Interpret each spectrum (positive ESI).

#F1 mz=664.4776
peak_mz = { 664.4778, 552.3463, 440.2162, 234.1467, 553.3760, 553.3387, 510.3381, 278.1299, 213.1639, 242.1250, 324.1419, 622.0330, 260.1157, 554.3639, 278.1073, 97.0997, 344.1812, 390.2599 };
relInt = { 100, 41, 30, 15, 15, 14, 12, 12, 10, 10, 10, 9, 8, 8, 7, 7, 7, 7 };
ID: Fragments with one fitting formula: 97.0997 C7H13+. RT 9.1 min.

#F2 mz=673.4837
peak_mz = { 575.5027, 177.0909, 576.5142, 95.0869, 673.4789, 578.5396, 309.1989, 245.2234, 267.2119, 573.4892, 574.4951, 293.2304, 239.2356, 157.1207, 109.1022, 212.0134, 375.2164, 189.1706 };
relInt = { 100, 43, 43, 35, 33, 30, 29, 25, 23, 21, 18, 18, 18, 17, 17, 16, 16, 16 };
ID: Best ion formula, uncertain: C37H70O8P+. This scan alone may not settle the call. Confidence 0.90. RT 9.2 min.

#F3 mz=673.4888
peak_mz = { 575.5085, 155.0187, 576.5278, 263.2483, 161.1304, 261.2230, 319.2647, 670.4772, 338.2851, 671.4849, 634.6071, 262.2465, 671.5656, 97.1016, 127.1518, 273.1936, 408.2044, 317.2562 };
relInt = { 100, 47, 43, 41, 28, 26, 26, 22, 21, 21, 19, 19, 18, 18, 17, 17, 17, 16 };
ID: Mass differences fit H3PO4 to 575.5085. Fragments with one fitting formula: 97.1016 C7H13+. RT 9.3 min.

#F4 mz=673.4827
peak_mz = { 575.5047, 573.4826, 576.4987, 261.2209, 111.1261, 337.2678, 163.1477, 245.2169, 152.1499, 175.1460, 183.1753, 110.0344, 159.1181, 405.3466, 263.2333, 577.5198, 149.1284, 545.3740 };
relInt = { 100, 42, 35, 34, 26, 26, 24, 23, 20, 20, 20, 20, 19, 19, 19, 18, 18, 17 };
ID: Fragment formulas: 575.5047 C37H67O4+, 573.4826 C37H65O4+, 261.2209 C18H29O+. Best ion formula, uncertain: C37H70O8P+. RT 9.3 min.

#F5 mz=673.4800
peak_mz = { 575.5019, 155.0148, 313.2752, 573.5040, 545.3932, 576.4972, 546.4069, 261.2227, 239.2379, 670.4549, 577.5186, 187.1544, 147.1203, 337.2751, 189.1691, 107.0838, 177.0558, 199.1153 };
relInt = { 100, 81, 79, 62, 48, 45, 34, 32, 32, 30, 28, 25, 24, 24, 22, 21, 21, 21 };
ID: Main product ions: 575.5019 C37H67O4+, 313.2752 C19H37O3+. C37H70O8P+; most likely C37H69O8P as [M+H]+. No structure assigned. RT 9.3 min.

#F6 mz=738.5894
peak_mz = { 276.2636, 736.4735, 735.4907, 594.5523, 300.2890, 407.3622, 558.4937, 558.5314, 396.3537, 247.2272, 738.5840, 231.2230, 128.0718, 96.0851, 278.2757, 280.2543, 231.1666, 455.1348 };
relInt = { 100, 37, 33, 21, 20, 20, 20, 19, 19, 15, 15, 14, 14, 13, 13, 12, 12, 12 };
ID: Composition C43H80NO8+; not identified further. This scan alone may not settle the call. Some main peaks are unassigned, so the spectrum may be mixed. RT 9.3 min.

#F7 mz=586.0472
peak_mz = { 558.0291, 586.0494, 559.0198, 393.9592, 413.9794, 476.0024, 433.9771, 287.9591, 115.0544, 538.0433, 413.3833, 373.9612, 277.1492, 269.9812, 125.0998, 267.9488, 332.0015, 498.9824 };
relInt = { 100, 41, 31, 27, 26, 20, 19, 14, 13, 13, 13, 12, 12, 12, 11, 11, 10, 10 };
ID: Mass differences fit CH4S to 538.0433. Fragments with one fitting formula: 115.0544 C9H7+. RT 9.4 min.

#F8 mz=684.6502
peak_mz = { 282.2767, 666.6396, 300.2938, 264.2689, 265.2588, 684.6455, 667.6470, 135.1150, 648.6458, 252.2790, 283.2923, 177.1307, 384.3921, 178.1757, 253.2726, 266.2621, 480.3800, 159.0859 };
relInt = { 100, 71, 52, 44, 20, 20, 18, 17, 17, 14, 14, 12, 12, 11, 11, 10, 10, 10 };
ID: Peaks explained: 666.6396 C42H84NO4+, 282.2767 C18H36NO+, 264.2689 C18H34N+. A weak lead: Cer 42:0;O4, C42H85NO5, [M+H]+. Confidence 0.58. RT 9.4 min.

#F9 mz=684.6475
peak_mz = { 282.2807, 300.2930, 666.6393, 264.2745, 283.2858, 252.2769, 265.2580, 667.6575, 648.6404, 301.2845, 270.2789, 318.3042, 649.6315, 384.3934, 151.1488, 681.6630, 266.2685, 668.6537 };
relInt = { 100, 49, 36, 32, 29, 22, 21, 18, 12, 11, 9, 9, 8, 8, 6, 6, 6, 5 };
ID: Fragment formulas: 666.6393 C42H84NO4+, 282.2807 C18H36NO+. A weak lead: Cer 42:0;O4, C42H85NO5, [M+H]+. Some main peaks are unassigned, so the spectrum may be mixed. RT 9.4 min.

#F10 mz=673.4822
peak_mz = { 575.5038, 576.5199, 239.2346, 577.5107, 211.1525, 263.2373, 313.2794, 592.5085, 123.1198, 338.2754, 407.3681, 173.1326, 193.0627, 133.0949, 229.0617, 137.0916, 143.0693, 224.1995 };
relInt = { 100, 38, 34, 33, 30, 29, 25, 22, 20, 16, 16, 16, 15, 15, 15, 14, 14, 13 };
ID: Best ion formula, uncertain: C37H70O8P+. This scan alone may not settle the call. Confidence 0.79. RT 9.5 min.

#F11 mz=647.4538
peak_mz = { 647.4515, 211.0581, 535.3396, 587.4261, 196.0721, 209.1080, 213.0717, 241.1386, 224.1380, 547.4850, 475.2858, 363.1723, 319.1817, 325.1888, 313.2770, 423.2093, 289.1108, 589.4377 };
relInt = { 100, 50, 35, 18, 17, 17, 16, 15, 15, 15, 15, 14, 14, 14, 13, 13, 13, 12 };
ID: Best ion formula, uncertain: C36H64NaO8+. This scan alone may not settle the call. RT 9.5 min.

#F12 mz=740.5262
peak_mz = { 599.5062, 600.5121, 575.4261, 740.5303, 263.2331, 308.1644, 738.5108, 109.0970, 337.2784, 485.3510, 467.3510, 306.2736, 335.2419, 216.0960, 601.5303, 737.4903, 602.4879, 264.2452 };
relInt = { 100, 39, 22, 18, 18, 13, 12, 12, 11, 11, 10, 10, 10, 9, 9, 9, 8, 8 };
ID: Assigned ions: 602.4879 C34H69NO5P+, 599.5062 C39H67O4+, 308.1644 C20H22NO2+. C41H75NO8P+; most likely C41H74NO8P as [M+H]+. No structure assigned. Class: Glycerophospholipids. Confidence 0.75. RT 9.5 min.

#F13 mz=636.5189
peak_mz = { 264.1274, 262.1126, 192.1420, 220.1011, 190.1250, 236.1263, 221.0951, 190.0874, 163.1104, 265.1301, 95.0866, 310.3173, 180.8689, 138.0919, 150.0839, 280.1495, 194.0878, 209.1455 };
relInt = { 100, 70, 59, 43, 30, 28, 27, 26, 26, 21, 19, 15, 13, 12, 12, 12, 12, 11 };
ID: Fragments with one fitting formula: 138.0919 C8H12NO+, 95.0866 C7H11+. RT 9.5 min.

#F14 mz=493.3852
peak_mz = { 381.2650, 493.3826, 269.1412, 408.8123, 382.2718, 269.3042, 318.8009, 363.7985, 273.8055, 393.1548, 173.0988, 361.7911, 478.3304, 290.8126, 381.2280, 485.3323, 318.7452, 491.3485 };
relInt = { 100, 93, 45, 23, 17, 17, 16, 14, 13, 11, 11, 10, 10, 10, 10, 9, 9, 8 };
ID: Best ion formula, uncertain: C28H54NaO5+. This scan alone may not settle the call. RT 9.6 min.

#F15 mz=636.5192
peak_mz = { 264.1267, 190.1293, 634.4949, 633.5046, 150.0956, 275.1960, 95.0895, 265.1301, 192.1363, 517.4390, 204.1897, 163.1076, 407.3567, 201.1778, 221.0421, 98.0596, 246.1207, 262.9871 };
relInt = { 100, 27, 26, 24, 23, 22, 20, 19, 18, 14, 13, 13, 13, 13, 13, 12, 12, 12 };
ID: No annotation. RT 9.6 min.

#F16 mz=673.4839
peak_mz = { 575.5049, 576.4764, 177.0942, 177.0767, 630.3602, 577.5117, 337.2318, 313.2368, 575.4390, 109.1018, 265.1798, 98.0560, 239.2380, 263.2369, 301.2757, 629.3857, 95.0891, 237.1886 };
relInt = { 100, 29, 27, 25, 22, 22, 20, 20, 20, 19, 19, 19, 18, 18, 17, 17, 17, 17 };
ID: Best ion formula, uncertain: C37H70O8P+. This scan alone may not settle the call. Confidence 0.65. RT 9.7 min.

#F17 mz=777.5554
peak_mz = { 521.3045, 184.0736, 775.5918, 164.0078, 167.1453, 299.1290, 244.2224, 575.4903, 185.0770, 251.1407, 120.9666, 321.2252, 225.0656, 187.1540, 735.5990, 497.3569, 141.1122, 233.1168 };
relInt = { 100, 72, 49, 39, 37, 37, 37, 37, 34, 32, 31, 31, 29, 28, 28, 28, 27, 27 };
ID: No confident match or formula. RT 9.7 min.

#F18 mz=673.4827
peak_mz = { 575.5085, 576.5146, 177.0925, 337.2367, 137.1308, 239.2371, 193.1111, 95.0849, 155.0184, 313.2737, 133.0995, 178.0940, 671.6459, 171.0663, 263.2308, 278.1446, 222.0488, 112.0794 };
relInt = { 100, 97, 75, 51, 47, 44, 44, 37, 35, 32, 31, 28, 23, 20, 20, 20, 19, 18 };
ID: Fragments: 337.2367 C20H33O4+, 313.2737 C19H37O3+, 239.2371 C16H31O+, 171.0663 C8H11O4+, 133.0995 C10H13+, 95.0849 C7H11+. Best ion formula, uncertain: C37H70O8P+. RT 9.7 min.

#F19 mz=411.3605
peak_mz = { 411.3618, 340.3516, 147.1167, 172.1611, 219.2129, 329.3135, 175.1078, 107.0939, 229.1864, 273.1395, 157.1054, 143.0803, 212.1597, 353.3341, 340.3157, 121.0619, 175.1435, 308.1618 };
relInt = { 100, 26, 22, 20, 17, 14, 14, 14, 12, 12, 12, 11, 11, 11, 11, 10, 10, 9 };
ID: Best ion formula, uncertain: C29H47O+. This scan alone may not settle the call. RT 9.8 min.

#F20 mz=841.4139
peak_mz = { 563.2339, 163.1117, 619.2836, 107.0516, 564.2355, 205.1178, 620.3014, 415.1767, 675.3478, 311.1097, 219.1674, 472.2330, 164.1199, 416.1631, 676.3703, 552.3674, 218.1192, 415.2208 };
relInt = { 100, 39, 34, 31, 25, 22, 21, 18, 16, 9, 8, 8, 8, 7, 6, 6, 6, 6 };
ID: Best ion formula, uncertain: C49H61O12+. This scan alone may not settle the call. RT 9.8 min.

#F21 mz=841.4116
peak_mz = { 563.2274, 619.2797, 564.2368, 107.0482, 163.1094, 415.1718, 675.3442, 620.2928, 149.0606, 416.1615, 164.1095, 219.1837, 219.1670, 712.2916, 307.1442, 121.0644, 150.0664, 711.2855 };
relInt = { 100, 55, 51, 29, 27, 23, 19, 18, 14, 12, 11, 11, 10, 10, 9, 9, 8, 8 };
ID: Main product ions: 675.3442 C47H47O4+, 563.2274 C32H35O9+, 149.0606 C9H9O2+, 121.0644 C8H9O+, 107.0482 C7H7O+. Tentatively CC(C)(C)c1cc(CCC(=O)OCC(COC(=O)CCc2ccc(O)cc2)(COC(=O)CCc2ccc(O)cc2)COC(=O)CCc2ccc(O)cc2)cc(C(C)(C)C)c1O (C49H60O12, [M+H]+). Class: Carboxylic acids and derivatives. Confidence 0.61. RT 9.8 min.
Candidates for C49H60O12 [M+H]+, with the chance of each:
- CC(C)(C)c1cc(CCC(=O)OCC(COC(=O)CCc2ccc(O)cc2)(COC(=O)CCc2ccc(O)cc2)COC(=O)CCc2ccc(O)cc2)cc(C(C)(C)C)c1O 61%
- other 39%

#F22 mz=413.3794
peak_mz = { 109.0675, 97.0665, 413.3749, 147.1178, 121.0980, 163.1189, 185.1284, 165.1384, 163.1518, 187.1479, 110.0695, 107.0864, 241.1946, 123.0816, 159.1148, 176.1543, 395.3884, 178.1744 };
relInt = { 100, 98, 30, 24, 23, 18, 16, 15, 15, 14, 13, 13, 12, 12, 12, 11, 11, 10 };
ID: Best ion formula, uncertain: C29H49O+. This scan alone may not settle the call. Some main peaks are unassigned, so the spectrum may be mixed. RT 9.9 min.

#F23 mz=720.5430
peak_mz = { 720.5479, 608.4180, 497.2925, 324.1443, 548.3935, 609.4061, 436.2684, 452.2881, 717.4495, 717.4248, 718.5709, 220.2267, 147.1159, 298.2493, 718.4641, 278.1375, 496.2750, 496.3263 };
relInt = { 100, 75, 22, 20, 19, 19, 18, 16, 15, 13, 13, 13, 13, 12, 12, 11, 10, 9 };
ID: Tentative formulas, best first: C42H74NO8+, score 0.08. RT 9.9 min.

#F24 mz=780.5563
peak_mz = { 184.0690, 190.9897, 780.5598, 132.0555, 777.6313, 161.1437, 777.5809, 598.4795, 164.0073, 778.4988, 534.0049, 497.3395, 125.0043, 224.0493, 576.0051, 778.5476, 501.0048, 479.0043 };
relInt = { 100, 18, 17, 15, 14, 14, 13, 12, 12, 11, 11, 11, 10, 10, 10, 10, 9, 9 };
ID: Best ion formula, uncertain: C44H79NO8P+. RT 10.3 min.

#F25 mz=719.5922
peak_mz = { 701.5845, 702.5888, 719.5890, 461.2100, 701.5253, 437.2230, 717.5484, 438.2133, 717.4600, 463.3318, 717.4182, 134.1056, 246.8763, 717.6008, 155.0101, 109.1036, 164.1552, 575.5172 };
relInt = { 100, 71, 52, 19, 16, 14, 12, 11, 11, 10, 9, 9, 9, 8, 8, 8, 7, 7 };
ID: Tentative formulas, best first: C43H79N2O6+, score 0.23. Mass differences fit H2O to 701.5845. RT 10.3 min.

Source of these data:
Sample origin: Trachymyrmex septentrionalis fungus garden
Mass spectrometer: maXis
Study design: Fungus gardens of the ant Trachymyrmex septentrionalis were extracted and profiled by LC-MS/MS for metabolomics. Samples are numbered fungus garden extracts with no explicit treatment groups, alongside methanol blanks and standard mixes.
Run details: extract: DCM:MeOH 2:1; method: C18 UHPLC, maXis Q-TOF ESI; material: fungus garden
Title: 20180213 NSF FGA metadata MassIVE
